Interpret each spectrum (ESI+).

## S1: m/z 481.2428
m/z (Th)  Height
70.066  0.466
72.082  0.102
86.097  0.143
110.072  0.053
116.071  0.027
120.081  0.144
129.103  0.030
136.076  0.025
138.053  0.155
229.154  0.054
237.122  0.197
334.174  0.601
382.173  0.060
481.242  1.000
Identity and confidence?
Fragments with one fitting formula: 129.103 C6H13N2O+, 120.081 C8H10N+, 110.072 C5H8N3+, 86.097 C5H12N+. RT = 468 s

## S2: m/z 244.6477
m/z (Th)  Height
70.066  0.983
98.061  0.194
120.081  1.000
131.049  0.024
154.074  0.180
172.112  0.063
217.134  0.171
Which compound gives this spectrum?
Unassigned. RT = 469 s

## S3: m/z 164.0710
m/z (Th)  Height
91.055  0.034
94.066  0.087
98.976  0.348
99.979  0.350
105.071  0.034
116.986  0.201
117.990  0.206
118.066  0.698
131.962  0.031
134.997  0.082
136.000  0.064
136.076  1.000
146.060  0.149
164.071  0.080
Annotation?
C9H10NO2+; most likely C9H9NO2 as [M+H]+. No structure assigned. Estimated probability 0.89. RT = 472 s.
Peaks:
94.066 = C6H8N+
118.066 = C8H8N+
136.076 = C8H10NO+
146.060 = C9H8NO+
164.071 = C9H10NO2+ (precursor)
Structure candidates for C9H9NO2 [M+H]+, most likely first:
2,6-Diacetylpyridine, CC(=O)c1cccc(C(C)=O)n1 14%
something else 86%

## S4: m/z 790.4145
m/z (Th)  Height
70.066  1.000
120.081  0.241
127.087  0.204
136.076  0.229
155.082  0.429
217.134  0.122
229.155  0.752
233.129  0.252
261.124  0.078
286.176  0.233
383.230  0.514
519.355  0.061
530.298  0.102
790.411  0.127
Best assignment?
[M+H]+ of C41H55N7O9; a weak lead is CCC(C)C(NC(=O)C1CCCN1C(=O)CNC(=O)C1CCCN1C(=O)C(Cc1ccccc1)NC(=O)C1CCCN1C(=O)C(N)Cc1ccc(O)cc1)C(=O)O or something close to it. Estimated probability 0.69. RT = 478 s.
Peaks:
70.066 = C4H8N+
120.081 = C8H10N+
127.087 = C6H11N2O+
136.076 = C8H10NO+
155.082 = C7H11N2O2+
217.134 = C13H17N2O+
229.155 = C11H21N2O3+
233.129 = C13H17N2O2+
261.124 = C14H17N2O3+
286.176 = C13H24N3O4+
530.298 = C27H40N5O6+
790.411 = C41H56N7O9+ (precursor)
Structure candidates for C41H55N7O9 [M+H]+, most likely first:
CCC(C)C(NC(=O)C1CCCN1C(=O)CNC(=O)C1CCCN1C(=O)C(Cc1ccccc1)NC(=O)C1CCCN1C(=O)C(N)Cc1ccc(O)cc1)C(=O)O 69%
CC(C)CC(NC(=O)C1CCCN1C(=O)CNC(=O)C1CCCN1C(=O)C(Cc1ccccc1)NC(=O)C1CCCN1C(=O)C(N)Cc1ccc(O)cc1)C(=O)O (in silico) 3%
something else 28%

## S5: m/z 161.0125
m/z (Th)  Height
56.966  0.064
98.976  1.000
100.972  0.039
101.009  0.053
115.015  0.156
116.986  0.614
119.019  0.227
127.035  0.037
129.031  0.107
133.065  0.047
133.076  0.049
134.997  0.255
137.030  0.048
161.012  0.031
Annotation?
Probably not a sample metabolite as such: magnesium adduct ion, MgC4H9O3S+. Estimated probability 0.77. RT = 480 s

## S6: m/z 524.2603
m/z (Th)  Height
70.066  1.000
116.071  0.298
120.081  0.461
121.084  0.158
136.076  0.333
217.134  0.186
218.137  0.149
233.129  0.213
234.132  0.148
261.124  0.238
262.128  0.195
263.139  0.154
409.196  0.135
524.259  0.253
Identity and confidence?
Fragments with one fitting formula: 136.076 C8H10NO+, 120.081 C8H10N+, 116.071 C5H10NO2+. RT = 481 s

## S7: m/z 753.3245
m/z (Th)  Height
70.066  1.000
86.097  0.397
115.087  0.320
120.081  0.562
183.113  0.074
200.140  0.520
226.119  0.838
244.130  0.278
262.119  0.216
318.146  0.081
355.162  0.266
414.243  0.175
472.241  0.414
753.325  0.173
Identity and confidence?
Fragments with one fitting formula: 120.081 C8H10N+, 115.087 C5H11N2O+, 86.097 C5H12N+. RT = 485 s

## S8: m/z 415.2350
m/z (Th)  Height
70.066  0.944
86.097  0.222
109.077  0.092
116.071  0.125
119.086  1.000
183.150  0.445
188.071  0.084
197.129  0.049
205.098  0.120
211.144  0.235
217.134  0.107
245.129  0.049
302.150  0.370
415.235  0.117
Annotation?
[M+H]+ of C22H30N4O4; a weak lead is CCC(C)C(N)C(=O)N1CCCC1C(=O)NC(Cc1c[nH]c2ccccc12)C(=O)O or something close to it. Estimated probability 0.51. RT = 486 s.
Peaks:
70.066 = C4H8N+
86.097 = C5H12N+
109.077 = C6H9N2+
116.071 = C5H10NO2+
119.086 = C9H11+
183.150 = C10H19N2O+
188.071 = C11H10NO2+
197.129 = C10H17N2O2+
205.098 = C11H13N2O2+
211.144 = C11H19N2O2+
217.134 = C13H17N2O+
245.129 = C14H17N2O2+
302.150 = C16H20N3O3+
415.235 = C22H31N4O4+ (precursor)
Structure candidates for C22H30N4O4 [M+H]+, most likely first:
CC(C)CC(N)C(=O)N1CCCC1C(=O)NC(Cc1c[nH]c2ccccc12)C(=O)O 17%
CCC(C)C(N)C(=O)N1CCCC1C(=O)NC(Cc1c[nH]c2ccccc12)C(=O)O 6%
something else 77%

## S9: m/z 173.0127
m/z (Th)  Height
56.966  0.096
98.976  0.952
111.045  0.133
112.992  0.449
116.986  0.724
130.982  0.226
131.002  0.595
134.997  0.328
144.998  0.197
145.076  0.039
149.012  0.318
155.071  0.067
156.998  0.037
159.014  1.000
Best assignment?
Probably not a sample metabolite as such: calcium adduct ion, CaC5H9O4+. Estimated probability 0.53. RT = 488 s

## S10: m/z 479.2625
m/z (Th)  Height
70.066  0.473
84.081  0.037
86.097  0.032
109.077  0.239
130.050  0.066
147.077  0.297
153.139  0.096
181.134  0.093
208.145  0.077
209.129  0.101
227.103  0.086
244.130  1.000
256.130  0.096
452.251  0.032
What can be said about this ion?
Fragments with one fitting formula: 153.139 C9H17N2+, 147.077 C5H11N2O3+, 130.050 C5H8NO3+, 109.077 C6H9N2+. RT = 489 s

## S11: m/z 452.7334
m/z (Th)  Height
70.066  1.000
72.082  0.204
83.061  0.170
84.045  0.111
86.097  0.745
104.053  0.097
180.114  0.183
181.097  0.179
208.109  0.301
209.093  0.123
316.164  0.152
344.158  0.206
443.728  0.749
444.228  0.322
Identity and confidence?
Fragments with one fitting formula: 86.097 C5H12N+, 84.045 C4H6NO+, 83.061 C4H7N2+. RT = 494 s

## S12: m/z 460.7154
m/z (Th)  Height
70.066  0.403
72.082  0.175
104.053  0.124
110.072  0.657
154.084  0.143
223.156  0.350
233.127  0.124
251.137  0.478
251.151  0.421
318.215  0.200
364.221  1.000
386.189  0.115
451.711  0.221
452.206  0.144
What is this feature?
Fragments with one fitting formula: 110.072 C5H8N3+. RT = 496 s

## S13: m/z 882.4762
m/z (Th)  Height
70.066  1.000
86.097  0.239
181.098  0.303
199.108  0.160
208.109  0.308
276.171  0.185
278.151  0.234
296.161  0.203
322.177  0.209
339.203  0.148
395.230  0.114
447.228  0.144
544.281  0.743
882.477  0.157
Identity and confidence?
Fragments with one fitting formula: 86.097 C5H12N+. RT = 497 s

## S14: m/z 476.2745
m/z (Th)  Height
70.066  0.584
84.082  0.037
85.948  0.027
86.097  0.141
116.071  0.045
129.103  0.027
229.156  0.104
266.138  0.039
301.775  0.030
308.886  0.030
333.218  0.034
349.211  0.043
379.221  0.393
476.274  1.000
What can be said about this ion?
C23H39N3NaO6+; most likely C23H39N3O6 as [M+Na]+. No structure assigned. This ion alone may not settle the call. Estimated probability 0.88. RT = 498 s.
Peaks:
70.066 = C4H8N+
84.082 = C5H10N+
86.097 = C5H12N+
116.071 = C5H10NO2+
129.103 = C6H13N2O+
229.156 = C11H21N2O3+
333.218 = C19H29N2O3+
349.211 = C17H30N2NaO4+
379.221 = C18H32N2NaO5+
476.274 = C23H39N3NaO6+ (precursor)

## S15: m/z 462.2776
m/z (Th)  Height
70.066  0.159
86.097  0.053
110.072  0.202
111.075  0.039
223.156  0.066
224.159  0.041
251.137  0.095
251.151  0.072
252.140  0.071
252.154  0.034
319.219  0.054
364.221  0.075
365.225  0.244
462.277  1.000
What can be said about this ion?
Best ion formula, uncertain: C22H38N4NaO5+. The selected precursor is its M+1 isotope peak. Estimated probability 0.55. RT = 498 s

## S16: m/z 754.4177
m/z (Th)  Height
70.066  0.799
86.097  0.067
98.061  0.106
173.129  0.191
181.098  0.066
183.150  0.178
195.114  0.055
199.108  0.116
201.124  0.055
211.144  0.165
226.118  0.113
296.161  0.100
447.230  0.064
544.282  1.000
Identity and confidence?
C35H60N7O9S+; most likely C35H59N7O9S as [M+H]+. No structure assigned. Estimated probability 0.88. RT = 500 s.
Peaks:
70.066 = C4H8N+
86.097 = C5H12N+
98.061 = C5H8NO+
173.129 = C8H17N2O2+
181.098 = C9H13N2O2+
183.150 = C10H19N2O+
195.114 = C10H15N2O2+
199.108 = C9H15N2O3+
201.124 = C9H17N2O3+
211.144 = C11H19N2O2+
226.118 = C8H14N6O2+•
296.161 = C14H22N3O4+

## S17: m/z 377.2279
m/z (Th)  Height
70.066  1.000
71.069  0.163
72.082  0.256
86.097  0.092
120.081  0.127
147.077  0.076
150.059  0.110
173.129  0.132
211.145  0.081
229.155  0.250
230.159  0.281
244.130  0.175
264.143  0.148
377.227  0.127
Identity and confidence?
Fragments with one fitting formula: 173.129 C8H17N2O2+, 147.077 C5H11N2O3+, 120.081 C8H10N+, 86.097 C5H12N+. RT = 501 s

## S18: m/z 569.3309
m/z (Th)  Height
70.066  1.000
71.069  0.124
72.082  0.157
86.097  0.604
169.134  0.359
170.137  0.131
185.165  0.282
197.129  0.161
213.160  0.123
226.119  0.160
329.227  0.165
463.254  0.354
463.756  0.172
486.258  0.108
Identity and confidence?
Best ion formula, uncertain: C26H45N6O8+. Estimated probability 0.73. RT = 502 s.
Peaks:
70.066 = C4H8N+
72.082 = C4H10N+
86.097 = C5H12N+
169.134 = C9H17N2O+
185.165 = C10H21N2O+
197.129 = C10H17N2O2+
213.160 = C11H21N2O2+
226.119 = C10H16N3O3+
463.254 = C18H35N6O8+
486.258 = C21H36N5O8+

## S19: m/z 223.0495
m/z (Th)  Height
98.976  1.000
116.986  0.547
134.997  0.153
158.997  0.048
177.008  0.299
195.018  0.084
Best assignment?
Probably not a sample metabolite as such: calcium adduct ion, CaC6H15O6+. Estimated probability 0.97. RT = 503 s

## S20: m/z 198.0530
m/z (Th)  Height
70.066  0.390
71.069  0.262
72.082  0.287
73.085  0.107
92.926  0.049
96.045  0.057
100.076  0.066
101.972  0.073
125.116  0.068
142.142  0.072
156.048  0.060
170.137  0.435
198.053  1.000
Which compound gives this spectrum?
Neutral losses: H3PO4 to 100.076. Fragments with one fitting formula: 100.076 C5H10NO+, 96.045 C5H6NO+. RT = 504 s

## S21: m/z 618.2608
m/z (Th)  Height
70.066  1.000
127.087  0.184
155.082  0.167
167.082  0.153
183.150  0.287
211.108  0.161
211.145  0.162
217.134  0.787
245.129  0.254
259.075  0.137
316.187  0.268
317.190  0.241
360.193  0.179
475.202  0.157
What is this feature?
C29H40N5O8S+; most likely C29H39N5O8S as [M+H]+. No structure assigned. Estimated probability 0.73. RT = 505 s.
Peaks:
70.066 = C4H8N+
127.087 = C6H11N2O+
155.082 = C7H11N2O2+
167.082 = C8H11N2O2+
183.150 = C10H19N2O+
211.108 = C10H15N2O3+
211.145 = C11H19N2O2+
217.134 = C13H17N2O+
245.129 = C14H17N2O2+
259.075 = C10H15N2O4S+
316.187 = C14H26N3O5+
475.202 = C23H31N4O5S+

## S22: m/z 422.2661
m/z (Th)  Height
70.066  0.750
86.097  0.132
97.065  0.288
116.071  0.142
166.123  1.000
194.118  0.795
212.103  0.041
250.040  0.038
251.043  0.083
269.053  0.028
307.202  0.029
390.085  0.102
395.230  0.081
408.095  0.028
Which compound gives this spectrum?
C22H36N3O5+; most likely C22H35N3O5 as [M+H]+. No structure assigned. Estimated probability 0.86. RT = 505 s.
Peaks:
70.066 = C4H8N+
86.097 = C5H12N+
97.065 = C6H9O+
116.071 = C5H10NO2+
166.123 = C10H16NO+
194.118 = C11H16NO2+
212.103 = C9H14N3O3+

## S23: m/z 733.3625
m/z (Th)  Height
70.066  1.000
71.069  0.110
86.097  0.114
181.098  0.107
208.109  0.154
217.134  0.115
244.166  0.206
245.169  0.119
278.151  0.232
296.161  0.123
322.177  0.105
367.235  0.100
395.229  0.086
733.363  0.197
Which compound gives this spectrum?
Fragments with one fitting formula: 86.097 C5H12N+. RT = 506 s

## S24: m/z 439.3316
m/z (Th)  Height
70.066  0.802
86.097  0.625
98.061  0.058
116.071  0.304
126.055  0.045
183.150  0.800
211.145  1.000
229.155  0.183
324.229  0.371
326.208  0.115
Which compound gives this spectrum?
Fragments with one fitting formula: 116.071 C5H10NO2+, 98.061 C5H8NO+, 86.097 C5H12N+. RT = 507 s

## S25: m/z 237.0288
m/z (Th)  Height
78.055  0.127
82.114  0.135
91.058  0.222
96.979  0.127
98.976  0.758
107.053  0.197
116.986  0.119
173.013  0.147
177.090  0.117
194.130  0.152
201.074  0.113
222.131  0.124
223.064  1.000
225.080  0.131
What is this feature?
Likely siloxane background ion. Estimated probability 0.95. RT = 508 s

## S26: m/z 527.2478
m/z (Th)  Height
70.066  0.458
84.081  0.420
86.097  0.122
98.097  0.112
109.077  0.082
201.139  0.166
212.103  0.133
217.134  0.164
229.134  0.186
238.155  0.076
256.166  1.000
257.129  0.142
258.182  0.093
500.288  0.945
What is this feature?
C22H35N6O9+; most likely C22H34N6O9 as [M+H]+. No structure assigned. This scan alone may not settle the call. Estimated probability 0.86. RT = 511 s.
Peaks:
70.066 = C4H8N+
84.081 = C5H10N+
86.097 = C5H12N+
98.097 = C6H12N+
109.077 = C6H9N2+
201.139 = C13H17N2+
212.103 = C9H14N3O3+
217.134 = C13H17N2O+
229.134 = C14H17N2O+
238.155 = C12H20N3O2+
256.166 = C12H22N3O3+
257.129 = C15H17N2O2+
258.182 = C12H24N3O3+

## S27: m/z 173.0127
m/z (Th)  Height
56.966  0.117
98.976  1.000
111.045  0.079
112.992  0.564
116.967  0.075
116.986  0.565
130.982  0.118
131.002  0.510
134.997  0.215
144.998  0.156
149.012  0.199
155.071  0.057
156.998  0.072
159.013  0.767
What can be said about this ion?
Probably not a sample metabolite as such: calcium adduct ion, CaC5H9O4+. Estimated probability 0.53. RT = 515 s

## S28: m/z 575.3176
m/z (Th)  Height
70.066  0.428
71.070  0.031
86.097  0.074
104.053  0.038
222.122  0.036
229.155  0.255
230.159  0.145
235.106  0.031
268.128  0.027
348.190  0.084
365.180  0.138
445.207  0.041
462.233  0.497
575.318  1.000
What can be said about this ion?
Best ion formula, uncertain: C26H44N6NaO7+. Estimated probability 0.51. RT = 519 s.
Peaks:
70.066 = C4H8N+
86.097 = C5H12N+
222.122 = C9H17N3NaO2+
229.155 = C11H21N2O3+
230.159 = C7H21N5NaO2+
235.106 = C10H16N2NaO3+
268.128 = C10H19N3NaO4+
445.207 = C20H30N4NaO6+
462.233 = C20H33N5NaO6+
575.318 = C26H44N6NaO7+ (precursor)

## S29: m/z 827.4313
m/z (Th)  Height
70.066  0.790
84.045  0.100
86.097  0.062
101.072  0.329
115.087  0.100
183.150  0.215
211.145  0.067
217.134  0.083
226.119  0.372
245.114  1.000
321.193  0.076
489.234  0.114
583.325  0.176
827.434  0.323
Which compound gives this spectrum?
Fragments with one fitting formula: 115.087 C5H11N2O+, 101.072 C4H9N2O+, 86.097 C5H12N+. RT = 521 s

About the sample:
Source: Pseudomonas baetica
Instrument: Q Exactive
Preparation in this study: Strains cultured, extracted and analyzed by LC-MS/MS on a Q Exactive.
Run details: strain: 04-6(1)
Project: Tiny Earth JGI strains Batch 1
Repository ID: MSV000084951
